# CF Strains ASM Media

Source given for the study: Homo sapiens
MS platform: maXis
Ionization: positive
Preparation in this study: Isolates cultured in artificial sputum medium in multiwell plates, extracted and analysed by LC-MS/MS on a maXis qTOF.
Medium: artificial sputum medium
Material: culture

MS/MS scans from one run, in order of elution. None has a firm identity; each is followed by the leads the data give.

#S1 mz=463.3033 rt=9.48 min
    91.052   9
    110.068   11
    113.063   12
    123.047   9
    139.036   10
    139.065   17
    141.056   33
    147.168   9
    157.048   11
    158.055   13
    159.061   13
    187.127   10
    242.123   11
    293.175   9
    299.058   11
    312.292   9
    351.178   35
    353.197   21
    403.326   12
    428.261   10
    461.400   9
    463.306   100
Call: Tentative composition C25H44NaO6+.

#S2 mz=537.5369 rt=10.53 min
    281.296   17 <C18H37N2+>
    282.281   100 <C18H36NO+>
    283.284   24
    284.287   5
    299.309   18
    300.310   5
    537.530   3 <C34H69N2O2+ precursor>
Call: Tentatively N-[2-(hexadecanoylamino)ethyl]hexadecanamide, CCCCCCCCCCCCCCCC(=O)NCCNC(=O)CCCCCCCCCCCCCCC or a related isomer (C34H68N2O2, [M+H]+).
Ranked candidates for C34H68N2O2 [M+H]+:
- N-[2-(hexadecanoylamino)ethyl]hexadecanamide, CCCCCCCCCCCCCCCC(=O)NCCNC(=O)CCCCCCCCCCCCCCC (68%)
- none of these (32%)

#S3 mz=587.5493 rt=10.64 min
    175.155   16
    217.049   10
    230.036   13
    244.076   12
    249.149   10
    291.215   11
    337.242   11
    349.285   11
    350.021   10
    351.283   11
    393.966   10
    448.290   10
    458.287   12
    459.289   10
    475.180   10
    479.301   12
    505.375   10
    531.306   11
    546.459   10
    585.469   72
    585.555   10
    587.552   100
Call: Ion formula C36H72N2NaO2+; adduct and structure open. Another ion of the same compound would help confirm this. Some main peaks are unassigned, so the spectrum may be mixed.

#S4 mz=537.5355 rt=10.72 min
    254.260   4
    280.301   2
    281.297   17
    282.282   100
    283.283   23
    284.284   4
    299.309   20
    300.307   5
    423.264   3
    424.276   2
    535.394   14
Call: Tentative composition C34H69N2O2+. This scan alone may not settle the call.

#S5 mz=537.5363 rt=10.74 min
    123.116   2
    254.248   7 <C16H32NO+>
    256.266   3
    264.267   3
    281.296   17 <C18H37N2+>
    282.280   100 <C18H36NO+>
    283.284   28
    283.321   3
    283.861   2
    299.305   25 <C18H39N2O+>
    300.308   6
    301.310   2
    310.305   4
    406.324   2
    423.291   2
    522.509   2
    535.396   10
    537.537   5 <C34H69N2O2+ precursor>
Call: Tentatively N-[2-(hexadecanoylamino)ethyl]hexadecanamide, CCCCCCCCCCCCCCCC(=O)NCCNC(=O)CCCCCCCCCCCCCCC or a related isomer (C34H68N2O2, [M+H]+).
Ranked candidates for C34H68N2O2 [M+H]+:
- N-[2-(hexadecanoylamino)ethyl]hexadecanamide, CCCCCCCCCCCCCCCC(=O)NCCNC(=O)CCCCCCCCCCCCCCC (64%)
- none of these (36%)

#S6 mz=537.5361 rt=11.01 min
    111.117   7 <C8H15+>
    113.087   6
    144.105   7
    193.088   7
    254.249   8 <C16H32NO+>
    256.276   6
    264.273   6
    281.298   21 <C18H37N2+>
    282.004   6
    282.281   100 <C18H36NO+>
    283.283   39
    298.282   6
    299.306   26 <C18H39N2O+>
    300.308   11
    325.328   11
    363.795   6
    365.275   6
    373.159   6
    470.990   6
    480.415   6
    519.531   6
    535.483   7
Call: C34H69N2O2+; most likely C34H68N2O2 as [M+H]+. No structure assigned. Class: Fatty Acyls.
Ranked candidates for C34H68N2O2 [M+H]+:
- N-[2-(hexadecanoylamino)ethyl]hexadecanamide, CCCCCCCCCCCCCCCC(=O)NCCNC(=O)CCCCCCCCCCCCCCC (20%)
- 2-hexyl-N-[2-(2-hexyldecanoylamino)ethyl]decanamide, CCCCCCCCC(CCCCCC)C(=O)NCCNC(=O)C(CCCCCC)CCCCCCCC (4%)
- none of these (76%)

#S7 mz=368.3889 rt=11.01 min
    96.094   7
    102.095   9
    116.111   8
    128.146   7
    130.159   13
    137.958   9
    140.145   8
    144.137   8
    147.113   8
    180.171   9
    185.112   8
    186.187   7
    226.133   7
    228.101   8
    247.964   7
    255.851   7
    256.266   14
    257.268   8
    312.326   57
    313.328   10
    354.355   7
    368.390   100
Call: Ion formula C24H50NO+; adduct and structure open.

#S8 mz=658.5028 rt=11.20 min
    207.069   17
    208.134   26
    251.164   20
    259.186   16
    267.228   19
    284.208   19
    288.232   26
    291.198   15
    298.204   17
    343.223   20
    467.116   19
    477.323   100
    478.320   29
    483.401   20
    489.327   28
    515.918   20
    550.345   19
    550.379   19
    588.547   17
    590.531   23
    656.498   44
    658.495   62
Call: Not annotated.

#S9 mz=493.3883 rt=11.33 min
    83.088   3
    157.010   3
    175.048   3
    223.132   6
    236.249   3
    240.127   3
    246.230   3
    251.127   4
    269.138   25
    270.142   7
    272.807   3
    296.815   3
    325.906   4
    351.436   3
    381.263   100 <C20H38NaO5+ (C8H16 lost)>
    382.266   16
    382.317   5
    383.268   3
    384.261   3
    450.423   3
    491.403   4
    493.388   95 <C28H54NaO5+ precursor>
Call: C28H54NaO5+; most likely C28H54O5 as [M+Na]+. No structure assigned.
Ranked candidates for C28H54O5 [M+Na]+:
- 2-ethylhexyl 6-[6-(2-ethylhexoxy)-6-oxohexoxy]hexanoate, CCCCC(CC)COC(=O)CCCCCOCCCCCC(=O)OCC(CC)CCCC (21%)
- CCCCC(CC)COC(=O)CC(OCC(CC)CCCC)C(=O)OCC(CC)CCCC (in silico) (3%)
- none of these (76%)

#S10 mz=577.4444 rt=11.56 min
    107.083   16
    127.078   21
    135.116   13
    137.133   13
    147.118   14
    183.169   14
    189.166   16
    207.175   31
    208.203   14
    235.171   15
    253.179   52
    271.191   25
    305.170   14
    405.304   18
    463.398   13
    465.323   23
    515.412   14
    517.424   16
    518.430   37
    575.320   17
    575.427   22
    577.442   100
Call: Tentative composition C35H61O6+. This scan alone may not settle the call.

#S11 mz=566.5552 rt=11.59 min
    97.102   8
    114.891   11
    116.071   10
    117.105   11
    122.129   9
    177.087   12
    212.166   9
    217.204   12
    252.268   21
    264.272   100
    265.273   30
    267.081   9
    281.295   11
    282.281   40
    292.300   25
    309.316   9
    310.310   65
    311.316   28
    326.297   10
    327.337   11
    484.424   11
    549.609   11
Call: Ion formula C36H72NO3+; adduct and structure open. This scan alone may not settle the call. Some main peaks are unassigned, so the spectrum may be mixed.

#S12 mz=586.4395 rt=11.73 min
    137.131   3
    216.798   4
    282.167   6
    324.209   4
    325.264   4
    362.188   23 <C20H29NO3P+>
    363.195   4
    418.253   28 <C24H37NO3P+ (C12H24 lost)>
    418.316   5
    419.257   14
    420.264   4 <C24H39NO3P+ (C12H22 lost)>
    454.740   4
    459.752   4
    474.316   100 <C28H45NO3P+ (C8H16 lost)>
    475.319   50
    476.318   8
    529.421   4
    530.378   57 <C32H53NO3P+ (C4H8 lost)>
    531.382   9
    532.382   8
    533.387   4
    586.439   17 <C36H61NO3P+ precursor>
Call: C36H61NO3P+; most likely C36H60NO3P as [M+H]+. No structure assigned.
Ranked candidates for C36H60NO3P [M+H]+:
- CCCCN(CCCC)P(=O)(Oc1ccc(C(C)(C)C)cc1C(C)(C)C)Oc1ccc(C(C)(C)C)cc1C(C)(C)C (in silico) (11%)
- CC(C)(C)c1cc(C(C)(C)C)c(OP(N)(=O)Oc2c(C(C)(C)C)cc(C(C)(C)C)cc2C(C)(C)C)c(C(C)(C)C)c1 (in silico) (3%)
- none of these (86%)

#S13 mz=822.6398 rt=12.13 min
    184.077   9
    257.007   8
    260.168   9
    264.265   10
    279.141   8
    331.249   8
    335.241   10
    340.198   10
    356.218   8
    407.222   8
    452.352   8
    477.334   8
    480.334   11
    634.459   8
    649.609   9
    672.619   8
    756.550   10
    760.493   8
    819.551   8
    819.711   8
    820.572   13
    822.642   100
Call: Tentative composition C46H89NNaO9+. Another ion of the same compound would help confirm this.

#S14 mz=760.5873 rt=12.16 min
    157.125   9
    184.076   100 <C12H10NO+>
    185.075   10
    197.070   8
    232.112   8 <C17H14N+>
    243.134   9 <C9H24O5P+>
    250.098   8
    301.205   8
    313.197   9 <C24H25+>
    334.260   8 <C17H36NO5+>
    341.196   10
    365.744   13
    386.271   8 <C24H36NO3+>
    504.237   9
    504.362   10
    527.378   9
    543.393   11
    609.486   15
    645.605   13
    690.503   10 <C37H73NO8P+ (C5H10 lost)>
    757.007   11
    760.588   18 <C42H83NO8P+ precursor>
Call: C42H83NO8P+; most likely C42H82NO8P as [M+H]+. No structure assigned. Class: Glycerophospholipids.

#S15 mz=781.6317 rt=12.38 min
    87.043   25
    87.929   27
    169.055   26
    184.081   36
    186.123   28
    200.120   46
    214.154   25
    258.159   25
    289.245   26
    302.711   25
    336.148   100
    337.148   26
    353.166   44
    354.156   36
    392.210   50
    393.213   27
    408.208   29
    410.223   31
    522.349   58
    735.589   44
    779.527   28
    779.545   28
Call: Mass differences fit C2H6O to 735.589. Low-mass fragments fit 87.043 C4H7O2+.

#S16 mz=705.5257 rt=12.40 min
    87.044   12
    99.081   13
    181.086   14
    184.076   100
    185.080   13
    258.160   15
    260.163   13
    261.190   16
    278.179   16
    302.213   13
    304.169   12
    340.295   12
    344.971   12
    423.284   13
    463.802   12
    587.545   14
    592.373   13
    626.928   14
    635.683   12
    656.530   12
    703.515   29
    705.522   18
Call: Low-mass fragments fit 87.044 C4H7O2+.

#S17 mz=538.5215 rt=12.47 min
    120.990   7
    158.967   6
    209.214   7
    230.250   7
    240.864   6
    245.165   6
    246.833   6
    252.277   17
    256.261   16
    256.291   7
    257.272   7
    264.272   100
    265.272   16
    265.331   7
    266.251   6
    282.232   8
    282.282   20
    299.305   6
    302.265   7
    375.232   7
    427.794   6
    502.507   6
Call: Ion formula C34H68NO3+; adduct and structure open. Some main peaks are unassigned, so the spectrum may be mixed.

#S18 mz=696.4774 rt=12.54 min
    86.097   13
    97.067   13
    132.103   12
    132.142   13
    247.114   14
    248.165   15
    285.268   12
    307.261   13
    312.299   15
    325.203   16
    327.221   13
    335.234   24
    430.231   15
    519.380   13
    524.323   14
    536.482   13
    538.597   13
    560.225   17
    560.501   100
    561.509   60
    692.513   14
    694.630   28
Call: Low-mass fragments fit 132.103 C6H14NO2+, 86.097 C5H12N+.

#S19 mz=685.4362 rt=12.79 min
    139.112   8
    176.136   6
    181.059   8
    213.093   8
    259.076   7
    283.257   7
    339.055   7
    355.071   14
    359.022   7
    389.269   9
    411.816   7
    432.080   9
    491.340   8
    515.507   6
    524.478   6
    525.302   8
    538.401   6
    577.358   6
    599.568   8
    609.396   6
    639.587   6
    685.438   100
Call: Ion formula C42H63NaO4P+; adduct and structure open. Another ion of the same compound would help confirm this.

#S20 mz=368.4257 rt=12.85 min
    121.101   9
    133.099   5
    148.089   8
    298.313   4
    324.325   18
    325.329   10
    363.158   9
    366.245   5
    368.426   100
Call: Tentative composition C25H54N+.
